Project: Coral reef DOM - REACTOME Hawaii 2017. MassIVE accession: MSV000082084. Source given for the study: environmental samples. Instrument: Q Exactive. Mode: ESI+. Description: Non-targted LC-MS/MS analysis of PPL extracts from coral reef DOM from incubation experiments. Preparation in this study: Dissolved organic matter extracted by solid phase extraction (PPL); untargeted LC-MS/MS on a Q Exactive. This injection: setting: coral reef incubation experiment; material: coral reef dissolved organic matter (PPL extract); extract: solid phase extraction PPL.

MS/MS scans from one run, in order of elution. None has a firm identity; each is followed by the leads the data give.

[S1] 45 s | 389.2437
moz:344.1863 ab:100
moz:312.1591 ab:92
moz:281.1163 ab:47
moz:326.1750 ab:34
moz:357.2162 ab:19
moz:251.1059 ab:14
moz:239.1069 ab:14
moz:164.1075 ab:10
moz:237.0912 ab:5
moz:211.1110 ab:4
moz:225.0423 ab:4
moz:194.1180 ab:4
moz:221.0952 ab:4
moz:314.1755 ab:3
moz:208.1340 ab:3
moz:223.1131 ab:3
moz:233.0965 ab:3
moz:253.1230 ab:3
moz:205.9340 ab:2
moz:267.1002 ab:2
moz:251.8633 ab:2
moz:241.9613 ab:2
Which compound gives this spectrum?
By mass alone: 164.1075 C10H14NO+.

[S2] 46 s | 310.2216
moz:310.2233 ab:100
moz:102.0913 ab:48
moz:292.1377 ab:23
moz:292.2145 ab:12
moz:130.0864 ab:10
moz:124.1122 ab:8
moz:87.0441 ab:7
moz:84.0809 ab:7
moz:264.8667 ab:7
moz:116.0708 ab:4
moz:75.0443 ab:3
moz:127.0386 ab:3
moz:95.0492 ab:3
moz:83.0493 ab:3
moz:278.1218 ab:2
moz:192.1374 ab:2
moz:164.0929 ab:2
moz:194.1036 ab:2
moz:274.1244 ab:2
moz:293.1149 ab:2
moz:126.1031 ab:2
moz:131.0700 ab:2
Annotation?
By mass alone: 124.1122 C8H14N+, 95.0492 C6H7O+, 87.0441 C4H7O2+, 84.0809 C5H10N+, 83.0493 C5H7O+, 75.0443 C3H7O2+.

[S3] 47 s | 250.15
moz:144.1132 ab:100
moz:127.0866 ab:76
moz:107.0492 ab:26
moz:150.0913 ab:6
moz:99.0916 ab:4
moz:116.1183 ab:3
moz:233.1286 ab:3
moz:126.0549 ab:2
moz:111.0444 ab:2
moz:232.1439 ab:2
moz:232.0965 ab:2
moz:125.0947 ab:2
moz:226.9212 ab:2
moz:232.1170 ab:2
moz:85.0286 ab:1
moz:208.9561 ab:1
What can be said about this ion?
By mass alone: 144.1132 C6H14N3O+.

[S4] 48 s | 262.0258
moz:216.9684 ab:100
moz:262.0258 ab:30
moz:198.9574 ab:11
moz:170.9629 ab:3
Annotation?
Likely inorganic or metal-containing ion. Estimated probability 0.80.

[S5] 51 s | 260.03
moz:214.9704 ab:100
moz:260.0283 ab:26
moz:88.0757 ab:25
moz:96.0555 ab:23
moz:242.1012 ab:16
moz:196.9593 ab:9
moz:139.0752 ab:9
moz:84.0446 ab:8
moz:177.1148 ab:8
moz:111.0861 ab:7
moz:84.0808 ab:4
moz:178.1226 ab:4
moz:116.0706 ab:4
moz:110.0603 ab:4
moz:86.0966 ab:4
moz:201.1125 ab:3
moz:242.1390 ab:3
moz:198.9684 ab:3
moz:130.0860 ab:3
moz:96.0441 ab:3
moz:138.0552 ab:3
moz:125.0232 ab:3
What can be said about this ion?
Likely inorganic or metal-containing ion. This scan alone may not settle the call. Estimated probability 0.78.

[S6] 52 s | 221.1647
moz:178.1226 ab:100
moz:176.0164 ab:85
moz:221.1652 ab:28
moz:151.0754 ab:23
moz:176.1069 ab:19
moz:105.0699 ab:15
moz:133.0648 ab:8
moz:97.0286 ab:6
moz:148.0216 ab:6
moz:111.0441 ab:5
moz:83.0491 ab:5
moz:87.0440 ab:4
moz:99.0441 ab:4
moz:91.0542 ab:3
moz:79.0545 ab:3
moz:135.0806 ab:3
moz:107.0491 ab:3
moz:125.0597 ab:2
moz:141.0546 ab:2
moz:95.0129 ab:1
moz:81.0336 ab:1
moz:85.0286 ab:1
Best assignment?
By mass alone: 105.0699 C8H9+.

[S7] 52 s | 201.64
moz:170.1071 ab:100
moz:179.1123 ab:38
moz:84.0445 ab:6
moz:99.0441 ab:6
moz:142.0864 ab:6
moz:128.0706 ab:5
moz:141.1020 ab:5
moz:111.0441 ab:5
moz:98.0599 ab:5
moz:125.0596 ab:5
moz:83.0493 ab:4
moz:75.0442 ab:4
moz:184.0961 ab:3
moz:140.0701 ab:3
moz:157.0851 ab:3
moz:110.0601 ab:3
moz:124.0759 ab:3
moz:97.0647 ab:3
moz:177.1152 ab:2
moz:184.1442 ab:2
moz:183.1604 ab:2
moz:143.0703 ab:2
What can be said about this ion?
Not annotated.

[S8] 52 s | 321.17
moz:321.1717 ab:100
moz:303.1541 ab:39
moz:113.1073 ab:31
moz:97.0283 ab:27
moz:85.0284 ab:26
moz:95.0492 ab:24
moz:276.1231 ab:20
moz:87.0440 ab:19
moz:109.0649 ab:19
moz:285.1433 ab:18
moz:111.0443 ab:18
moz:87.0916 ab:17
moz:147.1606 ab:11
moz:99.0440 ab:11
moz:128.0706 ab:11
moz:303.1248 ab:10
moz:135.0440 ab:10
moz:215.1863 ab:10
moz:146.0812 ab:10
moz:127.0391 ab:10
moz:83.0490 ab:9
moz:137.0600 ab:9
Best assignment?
By mass alone: 147.1606 C6H19N4+, 146.0812 C6H12NO3+, 127.0391 C6H7O3+, 113.1073 C6H13N2+, 111.0443 C6H7O2+, 109.0649 C7H9O+, 95.0492 C6H7O+, 87.0916 C4H11N2+, 87.0440 C4H7O2+, 85.0284 C4H5O2+.
